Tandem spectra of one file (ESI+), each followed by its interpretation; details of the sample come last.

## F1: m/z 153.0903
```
    43.018 (36) C2H3O+
    45.033 (15) C2H5O+
    59.049 (23) C3H7O+ loss of C6H6O
    71.049 (14) C4H7O+ loss of C5H6O
    81.070 (14) C6H9+ loss of C3H4O2
    93.070 (35) C7H9+ loss of C2H4O2
    95.049 (41) C6H7O+ loss of C3H6O
    97.064 (18) C6H9O+ loss of C3H4O
    107.085 (28) C8H11+ loss of CH2O2
    109.064 (25) C7H9O+ loss of C2H4O
    109.101 (18) C8H13+ loss of CO2
    111.080 (26) C7H11O+ loss of C2H2O
    111.968 (31)
    125.059 (14) C7H9O2+ loss of C2H4
    126.014 (49)
    135.080 (18) C9H11O+ loss of H2O
    135.116 (22)
    153.091 (100) C9H13O2+ precursor
```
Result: C9H13O2+; most likely C9H12O2 as [M+H]+. No structure assigned. Eluted at 24.0 min.

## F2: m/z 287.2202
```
    57.070 (100) C4H9+
    71.085 (76) C5H11+
    73.028 (13) C3H5O2+
    85.101 (57) C6H13+
    87.044 (60) C4H7O2+
    88.075 (12)
    89.059 (34)
    95.085 (10) C7H11+
    106.086 (25)
    107.070 (27) C4H11O3+
    115.075 (10) C6H11O2+
    144.065 (17)
    227.200 (85) C14H27O2+ loss of C2H4O2
    228.203 (9)
    237.908 (24)
    242.174 (17)
    243.177 (9)
    248.899 (10)
```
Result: C16H31O4+; most likely C16H30O4 as [M+H]+. No structure assigned. Eluted at 23.7 min.

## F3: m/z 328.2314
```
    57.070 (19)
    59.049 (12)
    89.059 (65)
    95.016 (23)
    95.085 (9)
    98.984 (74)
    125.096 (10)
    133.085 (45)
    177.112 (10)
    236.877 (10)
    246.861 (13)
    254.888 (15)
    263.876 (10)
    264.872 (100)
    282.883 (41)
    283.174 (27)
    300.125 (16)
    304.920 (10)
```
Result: Ion formula probably C14H34NO7+. Much of the strong signal is not assigned to this ion. Eluted at 24.2 min.

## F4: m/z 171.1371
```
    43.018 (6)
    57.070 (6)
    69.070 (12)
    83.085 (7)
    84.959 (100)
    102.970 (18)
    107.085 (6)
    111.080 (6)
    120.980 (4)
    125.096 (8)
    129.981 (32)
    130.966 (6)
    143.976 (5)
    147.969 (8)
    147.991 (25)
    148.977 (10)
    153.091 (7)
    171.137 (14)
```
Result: C10H19O2+; most likely C10H18O2 as [M+H]+. No structure assigned. Much of the strong signal is not assigned to this ion. Eluted at 23.8 min.

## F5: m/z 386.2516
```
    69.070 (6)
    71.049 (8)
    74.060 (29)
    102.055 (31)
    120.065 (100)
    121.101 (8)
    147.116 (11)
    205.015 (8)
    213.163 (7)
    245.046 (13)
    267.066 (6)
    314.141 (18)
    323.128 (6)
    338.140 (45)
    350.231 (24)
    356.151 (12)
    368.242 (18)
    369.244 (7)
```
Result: Mass differences fit H2O to 368.242, 2 H2O to 350.231. Small ions: 147.116 C11H15+, 121.101 C9H13+, 120.065 C4H10NO3+, 102.055 C4H8NO2+, 74.060 C3H8NO+, 71.049 C4H7O+, 69.070 C5H9+. Eluted at 24.1 min.

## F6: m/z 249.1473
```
    57.070 (23) C4H9+
    59.049 (100) C3H7O+
    81.070 (15) C6H9+
    97.065 (20) C6H9O+
    101.059 (24) C5H9O2+
    115.075 (53) C6H11O2+
    144.994 (15)
    161.096 (60) C11H13O+ loss of C4H8O2
    163.005 (16)
    176.972 (17)
    189.127 (21) C13H17O+ loss of C2H4O2
    193.122 (35) C12H17O2+ loss of C3H4O
    203.143 (17) C14H19O+ loss of CH2O2
    221.046 (79)
    225.885 (16)
    226.922 (90)
    231.138 (37) C15H19O2+ loss of H2O
    249.148 (49) C15H21O3+ precursor
```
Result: C15H21O3+; most likely C15H20O3 as [M+H]+. No structure assigned. Eluted at 24.1 min.

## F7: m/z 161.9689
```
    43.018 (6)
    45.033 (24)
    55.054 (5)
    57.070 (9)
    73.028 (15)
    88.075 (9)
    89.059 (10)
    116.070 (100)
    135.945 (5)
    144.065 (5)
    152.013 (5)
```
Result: Unknown. Eluted at 24.5 min.

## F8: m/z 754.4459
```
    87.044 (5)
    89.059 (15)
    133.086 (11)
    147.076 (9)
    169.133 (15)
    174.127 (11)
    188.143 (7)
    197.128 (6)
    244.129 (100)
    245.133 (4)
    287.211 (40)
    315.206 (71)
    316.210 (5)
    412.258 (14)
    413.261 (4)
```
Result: Small ions: 174.127 C12H16N+, 169.133 C9H17N2O+, 147.076 C5H11N2O3+, 133.086 C6H13O3+, 89.059 C4H9O2+, 87.044 C4H7O2+. Eluted at 23.9 min.

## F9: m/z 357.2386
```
    57.070 (100) C4H9+
    69.070 (64) C5H9+
    73.028 (63) C3H5O2+
    74.096 (36)
    81.070 (55) C6H9+
    87.044 (41) C4H7O2+
    89.059 (37)
    90.055 (53)
    95.085 (56) C7H11+
    106.049 (69)
    107.085 (38) C8H11+
    109.101 (49) C8H13+
    133.086 (45)
    161.095 (35)
    193.159 (34)
    249.183 (40)
    311.268 (69)
    357.233 (38)
```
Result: Tentatively Triethylene Glycol Monododecyl Ether, CCCCCCCCCCCCOCCOCCOCCO or a related isomer (C18H38O4, [M+K]+). This ion alone may not settle the call. Eluted at 24.4 min.

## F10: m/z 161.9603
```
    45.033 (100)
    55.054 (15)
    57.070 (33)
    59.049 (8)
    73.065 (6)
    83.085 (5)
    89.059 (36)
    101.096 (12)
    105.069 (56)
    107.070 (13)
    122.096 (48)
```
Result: No confident match or formula. Eluted at 24.4 min.

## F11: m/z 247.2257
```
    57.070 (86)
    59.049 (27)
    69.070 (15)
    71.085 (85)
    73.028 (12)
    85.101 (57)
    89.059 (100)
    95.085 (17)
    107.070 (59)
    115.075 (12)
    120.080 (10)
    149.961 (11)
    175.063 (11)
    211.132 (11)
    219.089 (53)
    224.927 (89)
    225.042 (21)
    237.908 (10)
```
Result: Small ions: 107.070 C4H11O3+, 89.059 C4H9O2+, 85.101 C6H13+, 71.085 C5H11+, 59.049 C3H7O+, 57.070 C4H9+. Often a marker: 89.059 (polyethylene glycol unit); isomers are possible. Eluted at 23.7 min.

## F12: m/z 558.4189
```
    60.052 (33)
    74.096 (5)
    81.070 (4) C6H9+
    87.044 (5) C4H7O2+
    89.059 (14) C4H9O2+
    99.080 (8) C6H11O+
    115.075 (12) C6H11O2+
    117.091 (100) C6H13O2+
    118.094 (27)
    133.085 (8) C6H13O3+
    157.122 (5) C9H17O2+
    175.132 (20) C9H19O3+
    176.136 (12)
    234.177 (5)
```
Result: [M+NH4]+ of C27H56O10; probably PPG (9), CC(O)COC(C)COC(C)COC(C)COC(C)COC(C)COC(C)COC(C)COC(C)CO or a near isomer. Likely class: Organooxygen compounds. Eluted at 24.4 min.
Possible structures for C27H56O10 [M+NH4]+ (probability): 0.22 PPG (9), CC(O)COC(C)COC(C)COC(C)COC(C)COC(C)COC(C)COC(C)COC(C)CO; 0.78 other

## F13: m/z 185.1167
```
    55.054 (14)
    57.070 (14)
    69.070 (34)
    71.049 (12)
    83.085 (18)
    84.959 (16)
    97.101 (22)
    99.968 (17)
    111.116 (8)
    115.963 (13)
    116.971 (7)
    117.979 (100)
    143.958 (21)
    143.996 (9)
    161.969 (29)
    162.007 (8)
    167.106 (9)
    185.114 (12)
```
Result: C10H17O3+; most likely C10H16O3 as [M+H]+. No structure assigned. Much of the strong signal is not assigned to this ion. Eluted at 24.1 min.

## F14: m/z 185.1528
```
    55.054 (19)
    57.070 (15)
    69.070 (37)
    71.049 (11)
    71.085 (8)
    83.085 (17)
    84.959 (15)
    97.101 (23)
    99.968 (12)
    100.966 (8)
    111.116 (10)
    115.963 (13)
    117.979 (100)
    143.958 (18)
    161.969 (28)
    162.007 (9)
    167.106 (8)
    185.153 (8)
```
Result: C11H21O2+; most likely C11H20O2 as [M+H]+. No structure assigned. Much of the strong signal is not assigned to this ion. Eluted at 24.1 min.

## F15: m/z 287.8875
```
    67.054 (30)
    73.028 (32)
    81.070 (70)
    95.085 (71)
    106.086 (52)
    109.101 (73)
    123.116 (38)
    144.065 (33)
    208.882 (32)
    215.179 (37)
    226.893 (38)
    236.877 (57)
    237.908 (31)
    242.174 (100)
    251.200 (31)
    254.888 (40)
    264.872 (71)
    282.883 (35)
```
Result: Small ions: 81.070 C6H9+, 73.028 C3H5O2+, 67.054 C5H7+. Eluted at 23.9 min.

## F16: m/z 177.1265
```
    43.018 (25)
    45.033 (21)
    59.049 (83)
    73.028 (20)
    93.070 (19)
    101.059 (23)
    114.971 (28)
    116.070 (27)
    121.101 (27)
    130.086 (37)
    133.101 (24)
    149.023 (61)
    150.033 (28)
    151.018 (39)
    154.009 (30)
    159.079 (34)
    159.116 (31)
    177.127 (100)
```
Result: C12H17O+; most likely C12H16O as [M+H]+. No structure assigned. Eluted at 24.0 min.

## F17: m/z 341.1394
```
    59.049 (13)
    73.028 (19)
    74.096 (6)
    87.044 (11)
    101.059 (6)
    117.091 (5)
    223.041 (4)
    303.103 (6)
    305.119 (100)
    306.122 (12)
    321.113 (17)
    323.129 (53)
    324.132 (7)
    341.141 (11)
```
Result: Formula candidates: C18H18FN4O2+ 0.66; C19H22N2O2P+ 0.34. The first would be C18H17FN4O2 as [M+H]+. Assuming C18H18FN4O2+: fragment formulas: 323.129 C18H16FN4O+, 305.119 C18H14FN4+, 117.091 C6H13O2+, 101.059 C5H9O2+, 87.044 C4H7O2+, 74.096 C4H12N+, 73.028 C3H5O2+, 59.049 C3H7O+. Mass differences fit H2O to 323.129, 2 H2O to 305.119. Eluted at 23.9 min.

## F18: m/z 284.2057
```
    57.070 (34) C4H9+
    59.049 (15) C3H7O+
    69.070 (19) C5H9+
    73.028 (31) C3H5O2+
    81.070 (27) C6H9+
    83.085 (16) C6H11+
    89.059 (100) C4H9O2+
    95.085 (16) C7H11+
    109.101 (15) C8H13+
    121.101 (13) C9H13+
    125.096 (20) C8H13O+
    133.086 (86) C6H13O3+
    161.096 (13)
    207.137 (17)
    239.148 (58) C10H23O6+ loss of C2H7N
    249.147 (16)
    261.041 (15)
    262.073 (16)
```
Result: Ion formula probably C12H30NO6+. This spectrum alone may not be enough to confirm it. Eluted at 24.5 min.
Possible structures for C12H26O6 [M+NH4]+ (probability): 0.39 3,6,9,12,15-Pentaoxaheptadecan-1-ol, CCOCCOCCOCCOCCOCCO; 0.61 other

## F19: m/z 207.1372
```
    57.033 (6) C3H5O+
    59.049 (21) C3H7O+
    73.065 (100) C4H9O+
    130.966 (20)
    131.950 (10)
```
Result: Ion formula probably C13H19O2+. Eluted at 24.0 min.

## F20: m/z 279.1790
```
    57.033 (9) C3H5O+
    57.070 (37) C4H9+
    59.049 (93) C3H7O+
    60.044 (7)
    71.085 (15) C5H11+
    73.028 (8) C3H5O2+
    74.096 (24)
    81.070 (7) C6H9+
    85.101 (11) C6H13+
    87.044 (94) C4H7O2+
    89.059 (11) C4H9O2+
    95.085 (7) C7H11+
    101.059 (25) C5H9O2+
    107.070 (19) C4H11O3+
    117.091 (9) C6H13O2+
    149.023 (100)
    150.026 (7)
    161.132 (7) C12H17+
```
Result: The ion is C13H27O6+. Eluted at 24.5 min.

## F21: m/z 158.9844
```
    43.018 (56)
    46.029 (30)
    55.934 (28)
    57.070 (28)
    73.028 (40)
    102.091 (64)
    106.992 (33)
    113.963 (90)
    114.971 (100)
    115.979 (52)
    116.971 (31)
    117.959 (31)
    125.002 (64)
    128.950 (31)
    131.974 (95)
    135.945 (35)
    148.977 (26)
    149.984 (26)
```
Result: Reads as iron adduct ion (FeC3H7N2O2+). Eluted at 24.3 min.

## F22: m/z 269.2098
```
    59.049 (14) C3H7O+
    69.070 (13) C5H9+
    71.049 (18) C4H7O+
    73.028 (100) C3H5O2+
    81.070 (28) C6H9+
    89.059 (27)
    93.070 (14) C7H9+
    95.085 (31) C7H11+
    107.085 (15) C8H11+
    109.101 (31) C8H13+
    121.101 (14) C9H13+
    123.116 (15) C9H15+
    125.096 (18) C8H13O+
    127.075 (15) C7H11O2+
    195.122 (18)
    215.142 (14)
    233.153 (23)
    251.200 (15) C16H27O2+ loss of H2O
```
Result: C16H29O3+; most likely C16H28O3 as [M+H]+. No structure assigned. Eluted at 23.7 min.

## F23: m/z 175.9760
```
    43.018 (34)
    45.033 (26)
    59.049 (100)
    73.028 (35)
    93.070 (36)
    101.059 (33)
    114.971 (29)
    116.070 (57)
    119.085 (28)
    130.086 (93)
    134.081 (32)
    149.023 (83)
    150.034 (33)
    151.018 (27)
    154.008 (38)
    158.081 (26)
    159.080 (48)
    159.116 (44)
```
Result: Small ions: 43.018 C2H3O+. Eluted at 24.3 min.

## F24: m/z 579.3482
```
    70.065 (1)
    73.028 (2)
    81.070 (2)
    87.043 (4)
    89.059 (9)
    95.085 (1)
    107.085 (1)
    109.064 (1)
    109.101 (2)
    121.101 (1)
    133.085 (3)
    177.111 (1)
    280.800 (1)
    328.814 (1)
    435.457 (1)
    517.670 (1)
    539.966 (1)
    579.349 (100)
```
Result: Small ions: 133.085 C6H13O3+, 121.101 C9H13+, 109.101 C8H13+, 109.064 C7H9O+, 107.085 C8H11+, 95.085 C7H11+, 89.059 C4H9O2+, 87.043 C4H7O2+, 81.070 C6H9+, 73.028 C3H5O2+, 70.065 C4H8N+. Often a marker: 133.085 (polyethylene glycol unit), 89.059 (polyethylene glycol unit); isomers are possible. Eluted at 24.3 min.

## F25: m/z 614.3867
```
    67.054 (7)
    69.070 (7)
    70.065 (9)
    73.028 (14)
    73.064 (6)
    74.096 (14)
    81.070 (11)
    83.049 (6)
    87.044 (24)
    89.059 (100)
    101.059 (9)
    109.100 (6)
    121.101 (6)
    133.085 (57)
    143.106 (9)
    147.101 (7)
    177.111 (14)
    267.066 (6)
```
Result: Formula candidates: C32H56NO10+ 0.63. Assuming C32H56NO10+: assigned ions: 177.111 C8H17O4+, 147.101 C7H15O3+, 143.106 C8H15O2+, 133.085 C6H13O3+, 121.101 C9H13+, 109.100 C8H13+, 101.059 C5H9O2+, 89.059 C4H9O2+, 87.044 C4H7O2+, 83.049 C5H7O+, 81.070 C6H9+, 73.064 C4H9O+, 73.028 C3H5O2+, 69.070 C5H9+, 67.054 C5H7+. Eluted at 24.2 min.

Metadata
Sample origin: Archangium primigenium
MS platform: Orbitrap Fusion
Run details: method: Orbitrap Fusion
Data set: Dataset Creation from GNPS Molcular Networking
